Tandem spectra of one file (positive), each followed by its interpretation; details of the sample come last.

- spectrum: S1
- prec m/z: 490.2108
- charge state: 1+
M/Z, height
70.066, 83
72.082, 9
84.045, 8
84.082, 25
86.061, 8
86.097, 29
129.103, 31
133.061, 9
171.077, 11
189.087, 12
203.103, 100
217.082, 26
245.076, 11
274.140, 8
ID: Small ions: 171.077 C7H11N2O3+, 129.103 C6H13N2O+, 86.061 C4H8NO+. RT 41 s.

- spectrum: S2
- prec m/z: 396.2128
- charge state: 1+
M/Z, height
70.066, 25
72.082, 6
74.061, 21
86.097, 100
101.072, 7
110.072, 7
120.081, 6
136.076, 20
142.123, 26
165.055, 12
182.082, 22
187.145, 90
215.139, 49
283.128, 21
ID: Likely formula C19H29N3O6 ([M+H]+, ion C19H30N3O6+). (p = 0.98). RT 170 s.
Candidates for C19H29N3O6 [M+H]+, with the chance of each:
- Thr-Leu-Tyr, CC(C)CC(NC(=O)C(N)C(C)O)C(=O)NC(Cc1ccc(O)cc1)C(=O)O: 0.27
- Thr-Ile-Tyr, CCC(C)C(NC(=O)C(N)C(C)O)C(=O)NC(Cc1ccc(O)cc1)C(=O)O: 0.11
- something else: 0.62
Assigned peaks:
- 215.139 C10H19N2O3+ (C9H11NO3 lost)
- 187.145 C9H19N2O2+
- 182.082 C9H12NO3+
- 165.055 C9H9O3+
- 142.123 C8H16NO+
- 136.076 C8H10NO+
- 120.081 C8H10N+
- 110.072 C5H8N3+
- 101.072 C4H9N2O+
- 86.097 C5H12N+
- 74.061 C3H8NO+
- 72.082 C4H10N+
- 70.066 C4H8N+

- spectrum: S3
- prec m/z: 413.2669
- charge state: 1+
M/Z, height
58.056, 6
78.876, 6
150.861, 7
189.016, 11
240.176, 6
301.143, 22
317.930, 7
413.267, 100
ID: [M+Na]+ of C24H38O4; a weak lead is Dioctyl Phthalate, CCCCCCCCOC(=O)c1ccccc1C(=O)OCCCCCCCC or something close to it. (p = 0.56). RT 750 s.
Candidates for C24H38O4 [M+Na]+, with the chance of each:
- Dioctyl Phthalate, CCCCCCCCOC(=O)c1ccccc1C(=O)OCCCCCCCC: 0.56
- Diisooctyl phthalate, CC(C)CCCCCOC(=O)c1ccccc1C(=O)OCCCCCC(C)C: 0.11
- CCCCCCC(C)OC(=O)c1ccccc1C(=O)OC(C)CCCCCC: 0.04
- something else: 0.29
Assigned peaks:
- 413.267 C24H38NaO4+ (precursor)
- 301.143 C16H22NaO4+ (C8H16 lost)
- 189.016 C8H6NaO4+

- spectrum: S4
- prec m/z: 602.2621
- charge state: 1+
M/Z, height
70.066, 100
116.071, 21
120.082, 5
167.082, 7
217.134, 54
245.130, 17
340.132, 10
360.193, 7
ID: Small ions: 167.082 C8H11N2O2+, 116.071 C5H10NO2+. RT 409 s.

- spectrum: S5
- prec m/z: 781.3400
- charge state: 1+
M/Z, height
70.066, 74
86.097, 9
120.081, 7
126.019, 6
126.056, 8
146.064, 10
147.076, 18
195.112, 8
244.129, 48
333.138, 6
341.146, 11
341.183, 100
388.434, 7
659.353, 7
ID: Small ions: 147.076 C5H11N2O3+, 126.019 C5H4NO3+, 120.081 C8H10N+. RT 363 s.

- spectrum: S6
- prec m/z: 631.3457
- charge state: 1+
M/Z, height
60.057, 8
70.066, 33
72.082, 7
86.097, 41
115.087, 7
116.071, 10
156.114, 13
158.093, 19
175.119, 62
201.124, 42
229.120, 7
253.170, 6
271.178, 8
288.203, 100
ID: Small ions: 158.093 C6H12N3O2+, 156.114 C7H14N3O+, 116.071 C5H10NO2+, 115.087 C5H11N2O+, 86.097 C5H12N+. RT 163 s.

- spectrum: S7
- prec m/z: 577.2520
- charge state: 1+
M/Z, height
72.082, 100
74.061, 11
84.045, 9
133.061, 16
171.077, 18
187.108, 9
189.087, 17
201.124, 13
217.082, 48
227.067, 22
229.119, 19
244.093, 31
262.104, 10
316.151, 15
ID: Small ions: 171.077 C7H11N2O3+, 84.045 C4H6NO+. RT 41 s.

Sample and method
MS platform: Q Exactive
Time: 6 h
Extract: methanol-water 1:1
Method: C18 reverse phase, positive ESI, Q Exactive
Run type: medium control
Treatment: chemical mixture added
Dataset: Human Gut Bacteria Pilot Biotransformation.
